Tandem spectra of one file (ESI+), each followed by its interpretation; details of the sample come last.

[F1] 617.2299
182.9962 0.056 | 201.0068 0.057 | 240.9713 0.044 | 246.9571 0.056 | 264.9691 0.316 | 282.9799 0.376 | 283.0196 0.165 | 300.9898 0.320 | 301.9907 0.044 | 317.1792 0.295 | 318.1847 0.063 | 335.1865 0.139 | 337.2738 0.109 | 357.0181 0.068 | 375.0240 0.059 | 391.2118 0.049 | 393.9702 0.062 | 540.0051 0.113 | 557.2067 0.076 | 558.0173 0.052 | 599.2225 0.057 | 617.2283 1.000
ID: Neutral losses: H2O to 599.2225. Candidate ion formulas, none certain: C28H38N2NaO12+ 0.52. The first would be C28H38N2O12 as [M+Na]+. Assuming C28H38N2NaO12+: peaks explained: 599.2225 C28H36N2NaO11+, 557.2067 C26H34N2NaO10+, 335.1865 C19H27O5+, 300.9898 C7H6N2NaO10+, 282.9799 C7H4N2NaO9+. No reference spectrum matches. RT 6.3 min.

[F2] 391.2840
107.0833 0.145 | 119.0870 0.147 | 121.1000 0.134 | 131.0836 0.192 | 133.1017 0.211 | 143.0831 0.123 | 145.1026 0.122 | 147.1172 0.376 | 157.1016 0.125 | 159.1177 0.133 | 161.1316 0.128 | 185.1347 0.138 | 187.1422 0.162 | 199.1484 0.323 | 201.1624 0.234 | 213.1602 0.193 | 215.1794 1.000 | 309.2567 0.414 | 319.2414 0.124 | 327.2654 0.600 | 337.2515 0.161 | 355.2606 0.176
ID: C24H39O4+; most likely C24H38O4 as [M+H]+. No structure assigned. Likely class: Steroids and steroid derivatives. Estimated probability 0.82. RT 5.6 min.
Ranked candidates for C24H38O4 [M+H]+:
  30% 3alpha,12beta-Dihydroxy-5beta-chol-9(11)-en-24-oic Acid, CC(CCC(=O)O)C1CCC2C3CCC4CC(O)CCC4(C)C3=CC(O)C12C
  8% 7beta-Hydroxy-12-oxo-5beta-cholan-24-oic Acid, CC(CCC(=O)O)C1CCC2C3C(O)CC4CCCCC4(C)C3CC(=O)C12C
  5% 3a,7k-chenodeoxy-cholic-acid, CC(CCC(=O)O)C1CCC2C3C(=O)CC4CC(O)CCC4(C)C3CCC12C
  4% CC(CC(O)C(=O)O)C1CCC2C3CCC4CCCCC4(C)C3CC(=O)C12C
  53% other
Assigned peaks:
  m/z 133.1017 C10H13+
  m/z 147.1172 C11H15+
  m/z 157.1016 C12H13+
  m/z 161.1316 C12H17+
  m/z 199.1484 C15H19+
  m/z 201.1624 C15H21+
  m/z 215.1794 C16H23+
  m/z 309.2567 C23H33+ (CH6O4 lost)
  m/z 319.2414 C24H31+ (H8O4 lost)
  m/z 337.2515 C24H33O+ (3 H2O lost)
  m/z 355.2606 C24H35O2+ (2 H2O lost)

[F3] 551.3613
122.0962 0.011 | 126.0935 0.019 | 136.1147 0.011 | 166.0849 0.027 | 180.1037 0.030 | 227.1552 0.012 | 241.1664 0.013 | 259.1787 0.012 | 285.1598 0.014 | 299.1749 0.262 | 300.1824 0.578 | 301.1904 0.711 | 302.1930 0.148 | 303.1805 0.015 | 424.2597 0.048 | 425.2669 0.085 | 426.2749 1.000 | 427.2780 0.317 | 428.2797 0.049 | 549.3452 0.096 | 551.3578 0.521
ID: Tentative composition C32H47N4O4+. Estimated probability 0.50. RT 4.1 min.
Assigned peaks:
  m/z 299.1749 C18H23N2O2+
  m/z 300.1824 C18H24N2O2+•
  m/z 301.1904 C18H25N2O2+
  m/z 424.2597 C25H34N3O3+
  m/z 425.2669 C27H37O4+
  m/z 426.2749 C25H36N3O3+
  m/z 551.3578 C32H47N4O4+ (precursor)

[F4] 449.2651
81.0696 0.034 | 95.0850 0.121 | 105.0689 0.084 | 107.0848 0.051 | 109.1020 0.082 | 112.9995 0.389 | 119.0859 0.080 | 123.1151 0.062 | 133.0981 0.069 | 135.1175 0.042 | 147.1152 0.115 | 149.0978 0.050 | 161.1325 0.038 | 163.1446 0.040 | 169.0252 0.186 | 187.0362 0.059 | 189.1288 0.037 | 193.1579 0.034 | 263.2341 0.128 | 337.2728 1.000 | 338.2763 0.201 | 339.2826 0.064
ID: [M+H]+ of C22H41O7P; a weak lead is CCCCCC=CCC=CCCCCCCCC(=O)OCC(O)COP(=O)(O)OC or something close to it. Likely class: Glycerophospholipids. Estimated probability 0.52. RT 8.1 min.
Ranked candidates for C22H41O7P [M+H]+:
  28% CCCCCC=CCC=CCCCCCCCC(=O)OCC(O)COP(=O)(O)OC
  5% CCCCCC=CCC=CCCCCCCCC(=O)OC(CO)COP(=O)(O)OC (in silico)
  67% other
Assigned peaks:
  m/z 95.0850 C7H11+
  m/z 105.0689 C8H9+
  m/z 107.0848 C8H11+
  m/z 109.1020 C8H13+
  m/z 112.9995 CH6O4P+
  m/z 119.0859 C9H11+
  m/z 135.1175 C10H15+
  m/z 169.0252 C4H10O5P+
  m/z 187.0362 C4H12O6P+
  m/z 337.2728 C21H37O3+

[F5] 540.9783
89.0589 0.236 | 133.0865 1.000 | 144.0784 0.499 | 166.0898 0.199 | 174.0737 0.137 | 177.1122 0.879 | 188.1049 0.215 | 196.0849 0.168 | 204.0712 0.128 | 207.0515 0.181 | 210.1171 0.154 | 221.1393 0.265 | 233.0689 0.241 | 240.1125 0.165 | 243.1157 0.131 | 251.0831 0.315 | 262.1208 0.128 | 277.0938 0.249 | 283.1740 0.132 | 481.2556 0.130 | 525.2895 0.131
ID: Small ions: 133.0865 C6H13O3+, 89.0589 C4H9O2+. Possible markers: 133.0865 (polyethylene glycol unit), 89.0589 (polyethylene glycol unit). No confident formula. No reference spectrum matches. RT 3.7 min.

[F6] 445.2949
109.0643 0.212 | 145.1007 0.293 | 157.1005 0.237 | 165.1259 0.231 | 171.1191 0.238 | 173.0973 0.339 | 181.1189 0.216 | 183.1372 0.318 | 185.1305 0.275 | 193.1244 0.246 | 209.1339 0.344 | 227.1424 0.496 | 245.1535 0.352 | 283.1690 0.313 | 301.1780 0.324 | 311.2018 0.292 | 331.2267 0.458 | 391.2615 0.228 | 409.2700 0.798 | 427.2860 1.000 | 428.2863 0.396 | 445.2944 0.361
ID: C27H41O5+; most likely C27H40O5 as [M+H]+. No structure assigned. Estimated probability 0.87. RT 6.2 min.
Ranked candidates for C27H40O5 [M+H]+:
  10% CC1CCC2(OC1)OC1CC3C4CCC5=CC(O)C(O)CC5(C)C4CC(=O)C3(C)C1C2C
  5% CC1CCC2(OC1)OC1CC3C4CCC5CC(=O)CCC5(C)C4CC(=O)C3(C)C1(O)C2C
  85% other
Assigned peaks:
  m/z 109.0643 C7H9O+
  m/z 145.1007 C11H13+
  m/z 157.1005 C12H13+
  m/z 183.1372 C11H19O2+
  m/z 227.1424 C16H19O+
  m/z 245.1535 C16H21O2+
  m/z 283.1690 C19H23O2+
  m/z 301.1780 C19H25O3+
  m/z 311.2018 C21H27O2+
  m/z 331.2267 C21H31O3+
  m/z 391.2615 C27H35O2+ (3 H2O lost)
  m/z 427.2860 C27H39O4+ (H2O lost)
  m/z 445.2944 C27H41O5+ (precursor)

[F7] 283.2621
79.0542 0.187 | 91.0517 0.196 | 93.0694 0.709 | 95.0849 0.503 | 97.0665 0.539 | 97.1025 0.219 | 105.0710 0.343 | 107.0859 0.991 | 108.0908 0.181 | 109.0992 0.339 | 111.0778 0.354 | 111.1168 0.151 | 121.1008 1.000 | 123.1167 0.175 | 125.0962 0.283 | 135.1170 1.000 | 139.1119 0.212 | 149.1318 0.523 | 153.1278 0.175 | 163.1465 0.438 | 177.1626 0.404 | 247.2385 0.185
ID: C18H35O2+; most likely C18H34O2 as [M+H]+. No structure assigned. Likely class: Fatty Acyls. Estimated probability 0.87. RT 8.9 min.
Assigned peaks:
  m/z 79.0542 C6H7+
  m/z 93.0694 C7H9+
  m/z 95.0849 C7H11+
  m/z 107.0859 C8H11+
  m/z 111.1168 C8H15+
  m/z 121.1008 C9H13+
  m/z 123.1167 C9H15+
  m/z 125.0962 C8H13O+
  m/z 135.1170 C10H15+
  m/z 139.1119 C9H15O+
  m/z 149.1318 C11H17+
  m/z 153.1278 C10H17O+

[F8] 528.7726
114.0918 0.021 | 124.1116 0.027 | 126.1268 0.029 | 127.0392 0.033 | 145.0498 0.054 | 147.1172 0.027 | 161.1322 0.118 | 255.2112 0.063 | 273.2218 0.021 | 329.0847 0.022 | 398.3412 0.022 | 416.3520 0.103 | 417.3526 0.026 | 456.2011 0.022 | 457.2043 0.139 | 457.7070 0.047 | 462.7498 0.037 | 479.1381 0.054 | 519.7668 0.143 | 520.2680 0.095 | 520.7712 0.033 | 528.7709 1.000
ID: Small ions: 161.1322 C12H17+, 147.1172 C11H15+, 127.0392 C6H7O3+, 126.1268 C8H16N+, 124.1116 C8H14N+, 114.0918 C6H12NO+. No confident formula. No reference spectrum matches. RT 3.1 min.

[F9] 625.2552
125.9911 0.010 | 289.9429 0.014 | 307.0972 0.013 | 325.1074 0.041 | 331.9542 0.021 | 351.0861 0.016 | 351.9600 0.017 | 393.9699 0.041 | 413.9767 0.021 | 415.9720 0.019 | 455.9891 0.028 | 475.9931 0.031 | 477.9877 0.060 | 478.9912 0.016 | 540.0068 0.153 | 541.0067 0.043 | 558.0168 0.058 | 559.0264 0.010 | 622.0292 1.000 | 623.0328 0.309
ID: Tentative composition C36H37N2O8+. Much of the strong signal is not assigned to this ion. RT 4.4 min.

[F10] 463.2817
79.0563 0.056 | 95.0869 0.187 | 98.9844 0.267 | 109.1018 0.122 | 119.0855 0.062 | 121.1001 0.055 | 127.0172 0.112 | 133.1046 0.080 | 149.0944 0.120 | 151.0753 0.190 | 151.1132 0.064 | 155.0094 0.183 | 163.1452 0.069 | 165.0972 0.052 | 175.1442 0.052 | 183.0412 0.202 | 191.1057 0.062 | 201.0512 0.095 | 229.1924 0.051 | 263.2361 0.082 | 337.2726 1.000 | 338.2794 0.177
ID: [M+H]+ of C23H43O7P; a weak lead is CCCCCC=CCC=CCCCCCCCC(=O)OCC(O)COP(=O)(O)OCC or something close to it. Likely class: Glycerophospholipids. Estimated probability 0.52. RT 8.5 min.
Ranked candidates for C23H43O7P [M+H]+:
  25% CCCCCC=CCC=CCCCCCCCC(=O)OCC(O)COP(=O)(O)OCC
  5% CCCCCC=CCC=CCCCCCCCC(=O)OC(CO)COP(=O)(O)OCC (in silico)
  70% other
Assigned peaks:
  m/z 98.9844 H4O4P+
  m/z 109.1018 C8H13+
  m/z 119.0855 C9H11+
  m/z 121.1001 C9H13+
  m/z 151.0753 C9H11O2+
  m/z 155.0094 C3H8O5P+
  m/z 183.0412 C5H12O5P+
  m/z 191.1057 C12H15O2+
  m/z 201.0512 C5H14O6P+
  m/z 263.2361 C18H31O+
  m/z 337.2726 C21H37O3+

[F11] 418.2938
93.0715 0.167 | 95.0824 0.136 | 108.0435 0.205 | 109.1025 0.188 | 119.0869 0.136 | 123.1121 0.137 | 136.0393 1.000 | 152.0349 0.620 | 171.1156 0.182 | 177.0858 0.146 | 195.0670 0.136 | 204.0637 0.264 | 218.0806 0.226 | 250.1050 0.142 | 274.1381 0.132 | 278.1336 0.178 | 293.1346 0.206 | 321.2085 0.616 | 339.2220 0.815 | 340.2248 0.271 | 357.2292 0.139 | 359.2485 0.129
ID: Ion formula C25H40NO4+; adduct and structure open. This scan alone may not settle the call. RT 9.0 min.

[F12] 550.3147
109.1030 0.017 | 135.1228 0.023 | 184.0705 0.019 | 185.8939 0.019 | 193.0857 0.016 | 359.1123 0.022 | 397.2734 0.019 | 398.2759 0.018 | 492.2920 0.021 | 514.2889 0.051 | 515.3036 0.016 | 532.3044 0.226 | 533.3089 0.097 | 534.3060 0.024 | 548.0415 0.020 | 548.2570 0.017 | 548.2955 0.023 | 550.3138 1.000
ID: C31H45NNaO6+; most likely C31H45NO6 as [M+Na]+. No structure assigned. Likely class: Steroids and steroid derivatives. This scan alone may not settle the call. Estimated probability 0.90. RT 7.2 min.
Ranked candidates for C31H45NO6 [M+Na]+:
  12% CC(CCC(=O)Nc1ccc(O)c(C(=O)O)c1)C1CCC2C3CCC4CC(O)CCC4(C)C3CC(O)C12C (in silico)
  4% CC(CCC(=O)Nc1ccc(O)c(C(=O)O)c1)C1CCC2C3C(O)CC4CC(O)CCC4(C)C3CCC12C
  84% other
Assigned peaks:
  m/z 193.0857 C11H13O3+
  m/z 397.2734 C26H37O3+
  m/z 532.3044 C31H43NNaO5+ (H2O lost)
  m/z 550.3138 C31H45NNaO6+ (precursor)

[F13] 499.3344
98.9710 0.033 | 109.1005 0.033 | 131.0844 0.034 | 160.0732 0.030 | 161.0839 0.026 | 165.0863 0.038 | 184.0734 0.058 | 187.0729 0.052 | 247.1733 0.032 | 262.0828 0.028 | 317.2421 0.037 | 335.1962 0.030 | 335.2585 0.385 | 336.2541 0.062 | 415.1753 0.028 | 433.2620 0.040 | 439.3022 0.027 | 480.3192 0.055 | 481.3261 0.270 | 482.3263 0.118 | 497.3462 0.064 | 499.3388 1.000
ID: C29H48NaO5+; most likely C29H48O5 as [M+Na]+. No structure assigned. Likely class: Prenol lipids. This scan alone may not settle the call. Estimated probability 0.91. RT 9.1 min.
Ranked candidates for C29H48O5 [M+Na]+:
  18% CC1=C(C)C(=O)C(CCC(C)(O)CCCC(C)CCCC(C)CCCC(C)C(=O)O)=C(C)C1=O
  13% Cc1c(C)c2c(c(C)c1O)CCC(C)(CCCC(C)CCCC(C)(O)CCCC(C)C(=O)O)O2 (in silico)
  69% other
Assigned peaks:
  m/z 109.1005 C8H13+
  m/z 131.0844 C10H11+
  m/z 184.0734 C9H12O4+•
  m/z 187.0729 C10H12NaO2+
  m/z 335.2585 C21H35O3+
  m/z 481.3261 C29H46NaO4+ (H2O lost)
  m/z 499.3388 C29H48NaO5+ (precursor)

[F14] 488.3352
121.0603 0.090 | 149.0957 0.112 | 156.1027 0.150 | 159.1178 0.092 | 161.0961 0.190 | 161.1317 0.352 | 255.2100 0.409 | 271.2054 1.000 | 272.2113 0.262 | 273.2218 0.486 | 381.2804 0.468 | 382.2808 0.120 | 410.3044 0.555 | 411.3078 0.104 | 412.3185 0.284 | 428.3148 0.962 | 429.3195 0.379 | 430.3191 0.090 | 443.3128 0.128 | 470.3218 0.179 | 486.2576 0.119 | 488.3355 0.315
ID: [M+H]+ of C29H45NO5; a weak lead is CC(=O)OC1CCC2(C)C(CCC3C2CCC2(C)C3CC3OC4(OCC(C)CC4=NO)C(C)C32)C1 or something close to it. Likely class: Steroids and steroid derivatives. Estimated probability 0.51. RT 4.4 min.
Ranked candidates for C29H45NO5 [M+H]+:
  17% CC(=O)OC1CCC2(C)C(CCC3C2CCC2(C)C3CC3OC4(OCC(C)CC4=NO)C(C)C32)C1
  4% CC(=O)OC1CCC2(C)C(CCC3C2CCC2(C)C3CC3OC4(CC(C)CO4)C(=NO)C(C)C32)C1
  79% other
Assigned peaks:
  m/z 149.0957 C10H13O+
  m/z 156.1027 C8H14NO2+
  m/z 161.0961 C11H13O+
  m/z 161.1317 C12H17+
  m/z 255.2100 C19H27+
  m/z 271.2054 C19H27O+
  m/z 273.2218 C19H29O+
  m/z 381.2804 C26H37O2+
  m/z 410.3044 C27H40NO2+ (C2H6O3 lost)
  m/z 412.3185 C27H42NO2+ (C2H4O3 lost)
  m/z 428.3148 C27H42NO3+ (C2H4O2 lost)
  m/z 443.3128 C28H43O4+ (CH3NO lost)
  m/z 488.3355 C29H46NO5+ (precursor)

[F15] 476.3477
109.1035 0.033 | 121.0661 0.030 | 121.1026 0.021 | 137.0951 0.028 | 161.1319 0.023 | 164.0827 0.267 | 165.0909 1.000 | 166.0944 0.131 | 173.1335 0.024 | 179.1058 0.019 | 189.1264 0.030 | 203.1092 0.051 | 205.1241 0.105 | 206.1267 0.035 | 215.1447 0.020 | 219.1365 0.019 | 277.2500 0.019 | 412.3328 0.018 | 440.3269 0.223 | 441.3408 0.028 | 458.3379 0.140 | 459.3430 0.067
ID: Neutral losses: H2O to 458.3379, 2 H2O to 440.3269. No confident formula. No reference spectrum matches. RT 9.1 min.

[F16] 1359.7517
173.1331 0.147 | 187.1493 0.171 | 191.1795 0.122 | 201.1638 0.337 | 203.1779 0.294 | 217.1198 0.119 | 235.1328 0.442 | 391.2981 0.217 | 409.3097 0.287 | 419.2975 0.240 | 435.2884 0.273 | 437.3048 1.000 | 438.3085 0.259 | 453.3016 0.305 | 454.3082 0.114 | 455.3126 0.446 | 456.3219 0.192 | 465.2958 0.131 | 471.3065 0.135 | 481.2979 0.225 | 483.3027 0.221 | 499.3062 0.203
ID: Small ions: 173.1331 C13H17+. No confident formula. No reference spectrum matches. RT 4.3 min.

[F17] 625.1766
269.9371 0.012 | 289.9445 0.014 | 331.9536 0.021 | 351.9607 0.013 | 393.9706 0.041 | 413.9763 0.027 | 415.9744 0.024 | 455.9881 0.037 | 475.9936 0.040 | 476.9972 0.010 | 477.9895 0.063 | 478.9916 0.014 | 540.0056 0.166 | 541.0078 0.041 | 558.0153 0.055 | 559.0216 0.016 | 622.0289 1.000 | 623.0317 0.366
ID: Ion formula C28H33O16+; adduct and structure open. Much of the strong signal is not assigned to this ion. RT 2.2 min.

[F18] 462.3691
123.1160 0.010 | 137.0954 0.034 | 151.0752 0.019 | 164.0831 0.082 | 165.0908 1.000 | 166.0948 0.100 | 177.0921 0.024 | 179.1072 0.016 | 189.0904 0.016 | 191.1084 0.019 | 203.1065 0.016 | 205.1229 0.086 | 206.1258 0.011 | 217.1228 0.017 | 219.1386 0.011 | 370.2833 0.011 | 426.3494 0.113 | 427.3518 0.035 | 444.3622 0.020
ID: Neutral losses: 2 H2O to 426.3494. Candidate ion formulas, none certain: C25H53NO4P+ 0.84; C27H48N3O3+ 0.14. The first would be C25H52NO4P as [M+H]+. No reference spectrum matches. RT 9.6 min.

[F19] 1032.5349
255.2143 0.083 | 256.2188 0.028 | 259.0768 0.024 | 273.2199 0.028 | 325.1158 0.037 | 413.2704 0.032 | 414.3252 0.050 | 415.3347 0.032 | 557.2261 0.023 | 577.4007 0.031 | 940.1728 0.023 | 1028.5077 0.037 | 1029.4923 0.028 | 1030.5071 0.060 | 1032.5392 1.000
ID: Tentative composition C50H82NO21+. RT 2.8 min.

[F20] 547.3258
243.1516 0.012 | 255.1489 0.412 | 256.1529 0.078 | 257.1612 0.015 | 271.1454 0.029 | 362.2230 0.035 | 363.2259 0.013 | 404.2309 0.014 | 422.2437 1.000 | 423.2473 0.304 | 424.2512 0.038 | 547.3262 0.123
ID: C32H43N4O4+; most likely C32H42N4O4 as [M+H]+. No structure assigned. Likely class: Tetrapyrroles and derivatives. Estimated probability 0.80. RT 5.0 min.
Assigned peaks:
  m/z 255.1489 C16H19N2O+
  m/z 422.2437 C25H32N3O3+
  m/z 547.3262 C32H43N4O4+ (precursor)

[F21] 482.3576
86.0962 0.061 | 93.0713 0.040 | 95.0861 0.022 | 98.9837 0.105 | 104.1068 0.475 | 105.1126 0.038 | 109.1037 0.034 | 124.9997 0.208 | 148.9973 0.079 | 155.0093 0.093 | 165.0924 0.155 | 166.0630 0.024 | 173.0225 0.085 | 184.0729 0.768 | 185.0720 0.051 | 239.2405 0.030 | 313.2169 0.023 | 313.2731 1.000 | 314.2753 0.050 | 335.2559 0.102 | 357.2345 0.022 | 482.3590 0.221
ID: Tentatively the lipid PC O-16:0 (C24H52NO6P, [M+H]+). Estimated probability 0.65. RT 7.7 min.
Assigned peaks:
  m/z 86.0962 C5H12N+
  m/z 98.9837 H4O4P+
  m/z 104.1068 C5H14NO+
  m/z 124.9997 C2H6O4P+
  m/z 155.0093 C3H8O5P+
  m/z 184.0729 C5H15NO4P+
  m/z 313.2731 C19H37O3+
  m/z 335.2559 C21H35O3+
  m/z 482.3590 C24H53NO6P+ (precursor)

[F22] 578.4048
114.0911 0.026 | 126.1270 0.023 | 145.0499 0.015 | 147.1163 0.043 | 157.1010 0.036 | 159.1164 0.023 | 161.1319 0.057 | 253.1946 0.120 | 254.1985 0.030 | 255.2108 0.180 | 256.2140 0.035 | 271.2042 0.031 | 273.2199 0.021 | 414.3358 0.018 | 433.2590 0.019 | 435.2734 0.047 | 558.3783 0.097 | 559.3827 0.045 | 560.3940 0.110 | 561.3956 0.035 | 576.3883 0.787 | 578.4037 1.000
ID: Ion formula C33H56NO7+; adduct and structure open. RT 3.1 min.

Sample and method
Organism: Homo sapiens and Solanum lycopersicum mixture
Mass spectrometer: maXis
Material: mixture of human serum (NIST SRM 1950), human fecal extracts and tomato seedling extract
Serum percent: 20
Extract: 70/30 methanol/water, SPE Oasis HLB
Data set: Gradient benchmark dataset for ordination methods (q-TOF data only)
